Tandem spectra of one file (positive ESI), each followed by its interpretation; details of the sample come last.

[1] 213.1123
S > 20 % | 105.034 [C7H5O+ loss of C4H12O3] / 149.060 [C9H9O2+ loss of C2H8O2]
M 5–20 % | 77.040 [C6H5+ loss of C5H12O4] / 95.050 [C6H7O+ loss of C5H10O3] / 106.038 / 150.064
Annotation: Best ion formula, uncertain: C11H17O4+. This scan alone may not settle the call. Confidence 0.72. RT 221 s.

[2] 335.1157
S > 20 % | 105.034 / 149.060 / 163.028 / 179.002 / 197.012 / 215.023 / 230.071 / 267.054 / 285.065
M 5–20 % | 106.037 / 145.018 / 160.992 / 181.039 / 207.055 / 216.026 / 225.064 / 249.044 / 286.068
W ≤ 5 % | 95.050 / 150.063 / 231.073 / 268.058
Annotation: Reads as metal adduct ion. Confidence 0.66. RT 224 s.

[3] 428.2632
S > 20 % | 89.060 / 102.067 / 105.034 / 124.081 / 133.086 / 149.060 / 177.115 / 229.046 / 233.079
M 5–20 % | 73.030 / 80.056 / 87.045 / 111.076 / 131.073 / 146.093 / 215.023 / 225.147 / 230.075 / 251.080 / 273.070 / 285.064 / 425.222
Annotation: Low-mass fragments fit 89.060 C4H9O2+, 87.045 C4H7O2+, 73.030 C3H5O2+. Possible markers: 89.060 (polyethylene glycol unit). No confident formula. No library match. RT 225 s.

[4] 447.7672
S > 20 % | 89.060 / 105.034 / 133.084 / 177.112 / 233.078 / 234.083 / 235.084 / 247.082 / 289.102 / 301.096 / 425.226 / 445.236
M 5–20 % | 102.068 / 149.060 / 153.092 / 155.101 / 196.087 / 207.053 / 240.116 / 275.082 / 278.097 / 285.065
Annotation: Low-mass fragments fit 89.060 C4H9O2+. Possible markers: 89.060 (polyethylene glycol unit). No confident formula. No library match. RT 227 s.

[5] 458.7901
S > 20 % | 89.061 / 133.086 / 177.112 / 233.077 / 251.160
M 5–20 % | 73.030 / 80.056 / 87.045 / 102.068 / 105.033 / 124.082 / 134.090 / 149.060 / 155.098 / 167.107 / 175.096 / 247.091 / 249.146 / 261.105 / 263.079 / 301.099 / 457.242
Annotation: Low-mass fragments fit 89.061 C4H9O2+, 87.045 C4H7O2+, 73.030 C3H5O2+. Possible markers: 89.061 (polyethylene glycol unit). No confident formula. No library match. RT 229 s.

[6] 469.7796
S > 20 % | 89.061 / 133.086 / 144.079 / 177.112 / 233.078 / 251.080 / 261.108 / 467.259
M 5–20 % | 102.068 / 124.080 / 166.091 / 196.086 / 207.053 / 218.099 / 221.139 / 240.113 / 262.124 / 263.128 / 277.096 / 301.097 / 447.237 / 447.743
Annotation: Low-mass fragments fit 89.061 C4H9O2+. Possible markers: 89.061 (polyethylene glycol unit). No confident formula. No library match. RT 229 s.

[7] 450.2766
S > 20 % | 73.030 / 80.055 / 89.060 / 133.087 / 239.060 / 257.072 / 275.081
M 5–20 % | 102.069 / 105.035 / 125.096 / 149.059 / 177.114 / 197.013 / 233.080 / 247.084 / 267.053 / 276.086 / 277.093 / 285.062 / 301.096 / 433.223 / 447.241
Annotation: Low-mass fragments fit 89.060 C4H9O2+, 73.030 C3H5O2+. Possible markers: 89.060 (polyethylene glycol unit). No confident formula. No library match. RT 230 s.

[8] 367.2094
S > 20 % | 215.023 / 251.128 [C14H19O4+ loss of C6H12O2] / 349.200 [C20H29O5+ loss of H2O] / 365.193 / 367.210 [precursor]
M 5–20 % | 105.035 [C7H5O+] / 149.061 [C9H9O2+] / 167.070 [C9H11O3+] / 178.998 / 197.013 / 207.102 [C12H15O3+ loss of C8H16O3] / 233.114 / 247.086 / 252.129 / 263.083 / 285.064 / 291.158 [C17H23O4+ loss of C3H8O2] / 293.137 [C16H21O5+ loss of C4H10O] / 309.168 [C17H25O5+ loss of C3H6O] / 350.203 / 365.140
W ≤ 5 % | 160.991
Annotation: Best ion formula, uncertain: C20H31O6+. Confidence 0.64. RT 231 s.

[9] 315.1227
S > 20 % | 105.034 [C7H5O+ benzoyl] / 149.060 [C9H9O2+ loss of C9H10O3]
M 5–20 % | 108.045 / 150.063 / 156.077 / 158.009
Annotation: Likely Diethylene glycol dibenzoate, O=C(OCCOCCOC(=O)c1ccccc1)c1ccccc1 (C18H18O5, [M+H]+). This scan alone may not settle the call. Confidence 0.81. RT 231 s.
Candidates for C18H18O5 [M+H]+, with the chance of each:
- Diethylene glycol dibenzoate, O=C(OCCOCCOC(=O)c1ccccc1)c1ccccc1 0.81
- other 0.19

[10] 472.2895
S > 20 % | 73.030 [C3H5O2+] / 89.060 [C4H9O2+] / 102.068 / 124.082 / 133.086 [C6H13O3+] / 177.111 [C8H17O4+] / 233.079 [C13H13O4+] / 263.126 / 265.143 [C15H21O4+]
M 5–20 % | 80.055 / 87.044 [C4H7O2+] / 134.088 / 146.093 / 149.060 [C9H9O2+] / 155.102 / 175.097 [C8H15O4+] / 249.149 [C15H21O3+] / 261.109 / 263.084 / 285.066 / 469.251 / 469.750
Annotation: Best ion formula, uncertain: C24H42NO8+. This scan alone may not settle the call. Confidence 0.77. RT 232 s.

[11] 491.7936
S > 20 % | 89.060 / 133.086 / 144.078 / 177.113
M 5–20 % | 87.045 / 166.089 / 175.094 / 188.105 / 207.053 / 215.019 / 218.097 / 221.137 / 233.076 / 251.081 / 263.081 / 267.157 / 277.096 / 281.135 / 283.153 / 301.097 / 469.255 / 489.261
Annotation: Low-mass fragments fit 89.060 C4H9O2+, 87.045 C4H7O2+. Possible markers: 89.060 (polyethylene glycol unit). No confident formula. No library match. RT 232 s.

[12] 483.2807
S > 20 % | 89.060 [C4H9O2+] / 133.086 [C6H13O3+] / 177.113 [C8H17O4+]
M 5–20 % | 73.030 [C3H5O2+] / 80.055 / 87.044 [C4H7O2+] / 102.067 / 124.082 / 144.078 / 146.092 / 155.101 / 197.011 / 215.023 / 221.138 [C10H21O5+] / 267.056 / 285.064 / 286.067 / 301.100 / 365.124 / 383.135 / 481.244 / 481.281
Annotation: Best ion formula, uncertain: C22H43O11+. Confidence 0.59. RT 232 s.

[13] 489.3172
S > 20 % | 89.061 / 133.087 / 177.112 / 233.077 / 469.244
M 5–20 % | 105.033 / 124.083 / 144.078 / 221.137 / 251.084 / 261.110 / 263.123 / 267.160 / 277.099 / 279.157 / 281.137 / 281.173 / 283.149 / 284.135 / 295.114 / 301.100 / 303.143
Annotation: Low-mass fragments fit 89.061 C4H9O2+. Possible markers: 89.061 (polyethylene glycol unit). Tentative formulas, best first: C24H45N2O8+, score 0.27. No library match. RT 233 s.

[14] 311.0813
S > 20 % | 92.050 [C6H6N+] / 108.045 [C6H6NO+] / 156.012 [C6H6NO2S+ loss of C6H9N3O2] / 156.077 [C6H10N3O2+ loss of C6H5NO2S]
M 5–20 % | 154.061 [C6H8N3O2+ loss of C6H7NO2S] / 155.069 / 157.080 / 173.058 / 218.023 [C6H8N3O4S+ loss of C6H7N] / 245.104 [C12H13N4O2+ loss of H2O2S] / 311.081 [precursor]
W ≤ 5 % | 230.081
Annotation: Likely Sulfadimethoxine, COc1cc(NS(=O)(=O)c2ccc(N)cc2)nc(OC)n1 (C12H14N4O4S, [M+H]+). Class: Benzene and substituted derivatives. Confidence 0.79. RT 233 s.
Candidates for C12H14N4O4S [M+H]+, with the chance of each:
- Sulfadimethoxine, COc1cc(NS(=O)(=O)c2ccc(N)cc2)nc(OC)n1 0.79
- sulphamoprine, COc1cc(OC)nc(NS(=O)(=O)c2ccc(N)cc2)n1 0.09
- Sulfadoxine, COc1ncnc(NS(=O)(=O)c2ccc(N)cc2)c1OC 0.05
- other 0.07

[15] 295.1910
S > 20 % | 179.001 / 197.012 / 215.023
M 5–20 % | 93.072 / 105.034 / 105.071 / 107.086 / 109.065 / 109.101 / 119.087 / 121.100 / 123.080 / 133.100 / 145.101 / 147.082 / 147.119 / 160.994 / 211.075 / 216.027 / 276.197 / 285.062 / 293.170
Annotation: Best ion formula, uncertain: C17H27O4+. Some main peaks are unassigned, so the spectrum may be mixed. RT 234 s.

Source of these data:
Organism or sample type: Homo sapiens
Mass spectrometer: maXis
Preparation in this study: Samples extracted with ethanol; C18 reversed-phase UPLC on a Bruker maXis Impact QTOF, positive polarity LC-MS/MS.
Method: C18 RP-UPLC maXis Impact positive mode
Material: oral cavity swab
Clinical group: healthy late preterm infant
Keywords: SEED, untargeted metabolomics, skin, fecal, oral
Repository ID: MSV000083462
